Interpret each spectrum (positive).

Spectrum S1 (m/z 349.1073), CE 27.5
148.0884 1000
91.0549 548 "C7H7+"
147.0806 433 "C10H11O+"
119.0860 298 "C9H11+"
105.0704 294 "C8H9+"
133.0651 270 "C9H9O+"
201.0910 124 "C13H13O2+ (C8H4O3 lost)"
131.0492 115 "C9H7O+"
117.0702 112 "C9H9+"
175.0755 108 "C11H11O2+ (C10H6O3 lost)"
147.0441 88 "C9H7O2+"
349.1060 79 "precursor"
79.0549 77 "C6H7+"
93.0706 69 "C7H9+"
The ion is C21H17O5+. (p = 0.95).

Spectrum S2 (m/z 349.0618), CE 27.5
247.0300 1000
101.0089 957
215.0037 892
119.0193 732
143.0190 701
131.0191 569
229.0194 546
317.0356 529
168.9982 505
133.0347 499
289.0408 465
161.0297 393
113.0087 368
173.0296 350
Precursor loses CH4O to 317.0356, C2H4O2 to 289.0408, C6H8O6 to 173.0296, C6H12O6 to 168.9982.

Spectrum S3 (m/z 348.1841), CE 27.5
312.1629 1000 "C16H26NO3S+ (2 H2O lost)"
306.1451 995
330.1736 879 "C16H28NO4S+ (H2O lost)"
60.0453 826 "C2H6NO+"
107.0858 555 "C8H11+"
294.1505 510
99.0446 440 "C5H7O2+"
241.1255 405 "C13H21O2S+ (C3H9NO3 lost)"
289.1173 375
95.0860 372 "C7H11+"
191.1426 371 "C13H19O+ (C3H11NO4S lost)"
227.1642 368 "C13H23O3+ (C3H7NO2S lost)"
93.0705 352 "C7H9+"
191.0817 326
Best ion formula, uncertain: C16H30NO5S+. (p = 0.61).

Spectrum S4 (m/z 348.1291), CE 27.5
168.0657 1000 "C8H10NO3+ (C6H12O6 lost)"
140.0707 455 "C7H10NO2+"
163.0392 455 "C9H7O3+ (C5H15NO6 lost)"
69.0707 454 "C5H9+"
86.0971 279 "C5H12N+"
210.0763 217 "C10H12NO4+ (C4H10O5 lost)"
85.0291 169 "C4H5O2+"
186.0763 162 "C8H12NO4+ (C6H10O5 lost)"
182.0811 110 "C9H12NO3+ (C5H10O6 lost)"
135.0443 109 "C8H7O2+"
252.9795 107
70.0660 95 "C4H8N+"
234.9689 90
145.0284 82 "C9H5O2+"
Ion C14H22NO9+, likely [M+H]+ of C14H21NO9; structure open. (p = 0.82).

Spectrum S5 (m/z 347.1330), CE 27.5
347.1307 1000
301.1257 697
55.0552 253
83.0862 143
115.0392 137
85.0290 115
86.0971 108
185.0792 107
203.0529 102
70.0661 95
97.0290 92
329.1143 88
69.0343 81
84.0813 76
Low-mass fragments fit 115.0392 C5H7O3+, 97.0290 C5H5O2+, 86.0971 C5H12N+, 85.0290 C4H5O2+, 84.0813 C5H10N+, 83.0862 C6H11+.

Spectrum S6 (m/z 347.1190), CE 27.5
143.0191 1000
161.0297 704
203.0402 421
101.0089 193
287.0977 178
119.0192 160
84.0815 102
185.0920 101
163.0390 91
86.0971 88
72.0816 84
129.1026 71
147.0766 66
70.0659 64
Precursor loses C2H4O2 to 287.0977. Low-mass fragments fit 147.0766 C5H11N2O3+, 129.1026 C6H13N2O+.

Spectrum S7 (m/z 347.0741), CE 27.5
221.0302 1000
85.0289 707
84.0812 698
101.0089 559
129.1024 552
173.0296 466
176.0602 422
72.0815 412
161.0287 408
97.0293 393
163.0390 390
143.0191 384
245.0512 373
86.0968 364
Low-mass fragments fit 129.1024 C6H13N2O+, 86.0968 C5H12N+, 85.0289 C4H5O2+, 84.0812 C5H10N+.

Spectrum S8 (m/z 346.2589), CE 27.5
173.1176 1000 "C9H17O3+ (C9H19NO2 lost)"
109.1016 708 "C8H13+"
67.0551 668 "C5H7+"
155.1069 398 "C9H15O2+ (C9H21NO3 lost)"
107.0860 299 "C8H11+"
275.2010 284 "C18H27O2+ (H9NO3 lost)"
81.0706 230 "C6H9+"
95.0863 220 "C7H11+"
55.0552 196 "C4H7+"
79.0550 189 "C6H7+"
91.0548 189 "C7H7+"
119.0858 183 "C9H11+"
93.0706 155 "C7H9+"
69.0708 150 "C5H9+"
Ion C18H36NO5+, likely [M+NH4]+ of C18H32O5; structure open. Likely class: Fatty Acyls. (p = 0.86).

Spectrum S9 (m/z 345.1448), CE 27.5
118.0655 1000 "C8H8N+"
182.0814 759 "C9H12NO3+ (C9H9NO2 lost)"
136.0759 627 "C8H10NO+"
91.0549 611 "C7H7+"
120.0811 589 "C8H10N+"
165.0549 452 "C9H9O3+ (C9H12N2O2 lost)"
164.0707 336 "C9H10NO2+ (C9H11NO3 lost)"
123.0444 255 "C7H7O2+"
103.0547 228 "C8H7+"
119.0495 162 "C8H7O+"
147.0442 117 "C9H7O2+ (C9H14N2O3 lost)"
70.0660 101 "C4H8N+"
86.0972 82 "C5H12N+"
72.0816 60 "C4H10N+"
Ion C18H21N2O5+, likely [M+H]+ of C18H20N2O5; structure open. Likely class: Carboxylic acids and derivatives. (p = 0.93).
Ranked candidates for C18H20N2O5 [M+H]+: NC(Cc1ccc(O)cc1)C(=O)OC(c1ccccc1)C(N)C(=O)O 13%; something else 87%

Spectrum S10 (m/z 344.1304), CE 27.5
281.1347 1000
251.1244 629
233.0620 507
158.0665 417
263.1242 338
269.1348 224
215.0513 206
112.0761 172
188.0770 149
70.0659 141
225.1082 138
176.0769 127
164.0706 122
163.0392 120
Low-mass fragments fit 112.0761 C6H10NO+.

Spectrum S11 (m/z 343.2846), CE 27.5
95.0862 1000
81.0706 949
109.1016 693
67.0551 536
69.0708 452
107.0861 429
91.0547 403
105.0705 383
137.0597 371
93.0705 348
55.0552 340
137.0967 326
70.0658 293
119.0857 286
Low-mass fragments fit 137.0967 C9H13O+, 119.0857 C9H11+, 109.1016 C8H13+, 107.0861 C8H11+, 105.0705 C8H9+, 95.0862 C7H11+, 93.0705 C7H9+, 91.0547 C7H7+, 70.0658 C4H8N+.

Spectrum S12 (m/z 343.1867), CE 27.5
70.0660 1000 "C4H8N+"
72.0816 807 "C4H10N+"
307.1653 656 "C16H23N2O4+ (2 H2O lost)"
325.1760 439 "C16H25N2O5+ (H2O lost)"
84.0815 244 "C5H10N+"
99.0922 225 "C5H11N2+"
152.1434 214 "C10H18N+ (C6H9NO6 lost)"
169.1703 197 "C10H21N2+ (C6H6O6 lost)"
81.0707 168 "C6H9+"
98.0605 149 "C5H8NO+"
163.0391 148 "C9H7O3+ (C7H20N2O3 lost)"
129.1025 145 "C6H13N2O+"
169.0972 137 "C8H13N2O2+ (C8H14O4 lost)"
56.9657 128
Ion C16H27N2O6+, likely [M+H]+ of C16H26N2O6; structure open. (p = 0.79).

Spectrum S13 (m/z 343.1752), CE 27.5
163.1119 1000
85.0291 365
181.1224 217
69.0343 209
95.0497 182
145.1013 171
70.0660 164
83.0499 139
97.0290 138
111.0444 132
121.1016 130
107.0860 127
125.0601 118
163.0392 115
Precursor loses C6H10O5 to 181.1224, C6H12O6 to 163.1119. Low-mass fragments fit 163.1119 C11H15O+, 145.1013 C11H13+, 125.0601 C7H9O2+, 121.1016 C9H13+, 111.0444 C6H7O2+, 107.0860 C8H11+, 97.0290 C5H5O2+, 95.0497 C6H7O+.

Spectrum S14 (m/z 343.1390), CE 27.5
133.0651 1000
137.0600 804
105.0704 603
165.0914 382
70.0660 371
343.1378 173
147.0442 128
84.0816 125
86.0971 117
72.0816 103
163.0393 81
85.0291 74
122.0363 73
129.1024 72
Low-mass fragments fit 165.0914 C10H13O2+, 137.0600 C8H9O2+, 129.1024 C6H13N2O+, 105.0704 C8H9+, 86.0971 C5H12N+, 85.0291 C4H5O2+.

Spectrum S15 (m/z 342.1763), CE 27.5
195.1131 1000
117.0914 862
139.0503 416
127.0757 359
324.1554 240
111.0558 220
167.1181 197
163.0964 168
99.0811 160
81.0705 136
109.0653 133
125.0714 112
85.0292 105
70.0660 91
Low-mass fragments fit 167.1181 C9H15N2O+, 139.0503 C6H7N2O2+, 127.0757 C7H11O2+, 125.0714 C6H9N2O+, 117.0914 C6H13O2+, 111.0558 C5H7N2O+, 109.0653 C7H9O+, 99.0811 C6H11O+, 81.0705 C6H9+.

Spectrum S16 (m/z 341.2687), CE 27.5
81.0706 1000 "C6H9+"
123.1172 938 "C9H15+"
69.0707 586 "C5H9+"
95.0861 494 "C7H11+"
97.1017 429 "C7H13+"
107.0859 416 "C8H11+"
139.1118 350 "C9H15O+"
283.0608 318
93.0705 299 "C7H9+"
121.1015 284 "C9H13+"
149.1326 274 "C11H17+ (C9H20O4 lost)"
305.2466 268
109.1017 266 "C8H13+"
55.0551 253 "C4H7+"
Ion C20H37O4+, likely [M+H]+ of C20H36O4; structure open. (p = 0.76).

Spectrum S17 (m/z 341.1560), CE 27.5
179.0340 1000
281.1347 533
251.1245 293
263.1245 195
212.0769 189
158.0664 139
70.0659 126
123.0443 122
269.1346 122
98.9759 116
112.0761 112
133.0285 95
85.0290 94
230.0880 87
Precursor loses C2H4O2 to 281.1347. Low-mass fragments fit 123.0443 C7H7O2+, 112.0761 C6H10NO+, 85.0290 C4H5O2+.

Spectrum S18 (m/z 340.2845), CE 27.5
340.2853 1000 "precursor"
298.2742 640 "C18H36NO2+ (C2H2O lost)"
280.2637 411 "C18H34NO+ (C2H4O2 lost)"
60.0453 339 "C2H6NO+"
69.0708 258 "C5H9+"
55.0551 215 "C4H7+"
95.0862 206 "C7H11+"
83.0862 190 "C6H11+"
67.0551 180 "C5H7+"
81.0706 180 "C6H9+"
142.1593 149 "C9H20N+ (C11H18O3 lost)"
109.1015 138 "C8H13+"
97.1018 115 "C7H13+"
57.0708 80 "C4H9+"
Ion C20H38NO3+, likely [M+H]+ of C20H37NO3; structure open. Likely class: Fatty Acyls. (p = 0.79).

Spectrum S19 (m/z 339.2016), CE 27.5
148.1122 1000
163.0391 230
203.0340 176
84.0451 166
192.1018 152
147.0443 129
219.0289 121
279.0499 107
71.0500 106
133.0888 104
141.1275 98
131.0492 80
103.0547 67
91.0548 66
Low-mass fragments fit 148.1122 C10H14N+, 141.1275 C9H17O+, 103.0547 C8H7+, 91.0548 C7H7+.

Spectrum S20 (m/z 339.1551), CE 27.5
191.0816 1000 "C10H11N2O2+ (C6H12O4 lost)"
339.1552 925 "precursor"
205.0973 594 "C11H13N2O2+ (C5H10O4 lost)"
145.0760 127 "C9H9N2+ (C7H14O6 lost)"
307.1284 95 "C15H19N2O5+ (CH4O lost)"
147.0917 84 "C9H11N2+ (C7H12O6 lost)"
69.0343 77 "C4H5O+"
95.0860 50 "C7H11+"
159.0918 48 "C10H11N2+ (C6H12O6 lost)"
173.0706 44 "C10H9N2O+ (C6H14O5 lost)"
118.0655 37
81.0706 32
Best ion formula, uncertain: C16H23N2O6+. This spectrum alone may not be enough to confirm it. (p = 0.68).

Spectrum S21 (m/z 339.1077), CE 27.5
147.0442 1000 "C9H7O2+ (C7H12O6 lost)"
119.0495 261 "C8H7O+"
91.0548 111 "C7H7+"
70.0659 32
[M+H]+ of C16H18O8; best candidate, uncertain: O=C(C=Cc1ccc(O)cc1)OC1CC(O)(C(=O)O)CC(O)C1O. (p = 0.50).
Ranked candidates for C16H18O8 [M+H]+: O=C(C=Cc1ccc(O)cc1)OC1CC(O)(C(=O)O)CC(O)C1O 50%; 4-P-Coumaroylquinic acid, O=C(C=Cc1ccc(O)cc1)OC1C(O)CC(O)(C(=O)O)CC1O 12%; something else 38%

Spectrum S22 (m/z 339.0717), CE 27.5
163.0392 1000 "C9H7O3+ (C6H8O6 lost)"
203.0341 989 "C11H7O4+ (C4H8O5 lost)"
147.0443 340 "C9H7O2+ (C6H8O7 lost)"
135.0442 205 "C8H7O2+"
166.0502 131
231.0290 117 "C12H7O5+ (C3H8O4 lost)"
148.1122 103
145.0284 75 "C9H5O2+ (C6H10O7 lost)"
148.0393 73
279.0491 72
117.0338 71 "C8H5O+"
261.0395 63 "C13H9O6+ (C2H6O3 lost)"
175.0392 57 "C10H7O3+ (C5H8O6 lost)"
70.0660 56
Ion C15H15O9+, likely [M+H]+ of C15H14O9; structure open. (p = 0.80).

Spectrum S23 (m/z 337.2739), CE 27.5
337.2740 1000 "precursor"
81.0706 881 "C6H9+"
67.0551 875 "C5H7+"
95.0862 685 "C7H11+"
69.0708 471 "C5H9+"
55.0552 391 "C4H7+"
57.0345 244 "C3H5O+"
93.0705 242 "C7H9+"
109.1017 240 "C8H13+"
79.0550 232 "C6H7+"
83.0863 231 "C6H11+"
91.0549 146 "C7H7+"
97.1018 129 "C7H13+"
107.0862 127 "C8H11+"
Probably MG 18:2, C21H38O4, as [M+H-H2O]+. (p = 0.70).

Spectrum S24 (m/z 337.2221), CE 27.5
69.0707 1000 "C5H9+"
103.0395 527 "C4H7O3+"
87.0448 328 "C4H7O2+"
81.0706 286 "C6H9+"
163.0967 272 "C7H15O4+ (C9H18O3 lost)"
109.1016 250 "C8H13+"
105.0703 209 "C8H9+"
55.0551 199 "C4H7+"
93.0705 196 "C7H9+"
95.0861 191 "C7H11+"
107.0860 174 "C8H11+"
89.0604 173 "C4H9O2+"
153.0185 170
111.1173 165 "C8H15+"
Best ion formula, uncertain: C16H33O7+. (p = 0.57).

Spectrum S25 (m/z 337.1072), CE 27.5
337.1069 1000 "precursor"
153.0183 430 "C7H5O4+ (C13H12O lost)"
295.0602 125 "C17H11O5+ (C3H6 lost)"
319.0971 52 "C20H15O4+ (H2O lost)"
211.0752 47 "C14H11O2+ (C6H6O3 lost)"
321.0757 31 "C19H13O5+ (CH4 lost)"
67.0550 30 "C5H7+"
183.0806 28 "C13H11O+ (C7H6O4 lost)"
322.0831 28
81.0706 27 "C6H9+"
283.0604 27 "C16H11O5+ (C4H6 lost)"
267.0656 26 "C16H11O4+ (C4H6O lost)"
105.0703 25 "C8H9+"
95.0861 22
Tentatively Isoderrone, CC1(C)C=Cc2ccc(-c3coc4cc(O)cc(O)c4c3=O)cc2O1 or a related isomer (C20H16O5, [M+H]+). (p = 0.50).
Ranked candidates for C20H16O5 [M+H]+: isoderrone, CC1(C)C=Cc2cc(-c3coc4cc(O)cc(O)c4c3=O)ccc2O1 21%; something else 79%

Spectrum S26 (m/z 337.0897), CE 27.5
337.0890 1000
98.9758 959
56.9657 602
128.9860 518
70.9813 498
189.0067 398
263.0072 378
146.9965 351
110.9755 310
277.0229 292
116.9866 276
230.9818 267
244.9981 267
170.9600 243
Probably not a sample metabolite as such: calcium adduct ion, CaC8H22N2O8Na+. (p = 0.64).

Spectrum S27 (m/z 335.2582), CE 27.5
67.0551 1000 "C5H7+"
335.2581 916 "precursor"
81.0706 890 "C6H9+"
95.0861 651 "C7H11+"
93.0705 544 "C7H9+"
79.0549 448 "C6H7+"
109.1017 271 "C8H13+"
107.0860 268 "C8H11+"
91.0548 236 "C7H7+"
57.0344 235 "C3H5O+"
55.0552 226 "C4H7+"
69.0708 219 "C5H9+"
121.1015 207 "C9H13+"
105.0704 155 "C8H9+"
Tentatively the lipid MG 18:3 (C21H36O4, [M+H-H2O]+). (p = 0.60).

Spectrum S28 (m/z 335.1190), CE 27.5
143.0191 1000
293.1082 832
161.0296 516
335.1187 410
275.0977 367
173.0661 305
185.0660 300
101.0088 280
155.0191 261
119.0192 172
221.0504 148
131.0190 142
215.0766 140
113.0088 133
Precursor loses C2H2O to 293.1082, C2H4O2 to 275.0977, C6H10O5 to 173.0661.

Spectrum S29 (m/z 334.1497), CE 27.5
172.0970 1000 "C8H14NO3+ (C6H10O5 lost)"
154.0863 590 "C8H12NO2+ (C6H12O6 lost)"
188.0708 504 "C11H10NO2+ (C3H14O6 lost)"
126.0916 457 "C7H12NO+"
72.0816 419 "C4H10N+"
155.0704 364 "C8H11O3+ (C6H13NO5 lost)"
146.0602 284 "C9H8NO+ (C5H16O7 lost)"
81.0706 199 "C6H9+"
127.0757 173 "C7H11O2+"
109.0652 157 "C7H9O+"
85.0292 152 "C4H5O2+"
84.0450 140 "C4H6NO+"
70.0659 118 "C4H8N+"
205.0971 114
Ion C14H24NO8+, likely [M+H]+ of C14H23NO8; structure open. (p = 0.72).

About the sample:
Organism listed for the study: Ficus carica
Mass spectrometer: Q Exactive
Title: Reference metabolome of Ficus carica, several tissues, redundant spectra removed
